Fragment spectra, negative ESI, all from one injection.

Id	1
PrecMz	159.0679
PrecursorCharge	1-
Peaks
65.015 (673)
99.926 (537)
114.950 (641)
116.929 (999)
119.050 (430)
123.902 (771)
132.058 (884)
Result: The ion is C8H7N4-. A better scan would help confirm this. Some main peaks are unassigned, so the spectrum may be mixed. It comes off at 0.1 min. Collision energy 77.

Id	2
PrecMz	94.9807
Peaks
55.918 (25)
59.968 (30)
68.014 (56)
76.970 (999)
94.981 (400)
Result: The ion is CH3O3S-. A better scan would help confirm this. Estimated probability 0.98. It comes off at 0.1 min. Collision energy 77.
Ranked candidates for CH4O3S [M-H]-: 0.22 Methanesulfonic acid, CS(=O)(=O)O; 0.05 C=S(=O)(O)O; 0.03 hydroxymethanesulfinic acid, O=S(O)CO; 0.70 something else
Peak formulas, by exact mass: 94.981 CH3O3S- (precursor); 76.970 CHO2S- loss of H2O

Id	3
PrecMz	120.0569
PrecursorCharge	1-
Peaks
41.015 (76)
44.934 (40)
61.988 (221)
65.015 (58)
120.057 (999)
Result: The ion is C6H6N3-. It comes off at 0.1 min. Collision energy 77.

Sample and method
Species: Escherichia coli
Mass spectrometer: Thermo Orbitrap Exploris 240
Sample metadata: dose: 4x MIC; time: 4 h; strain: clinical isolate; material: bacterial cell pellet
Project: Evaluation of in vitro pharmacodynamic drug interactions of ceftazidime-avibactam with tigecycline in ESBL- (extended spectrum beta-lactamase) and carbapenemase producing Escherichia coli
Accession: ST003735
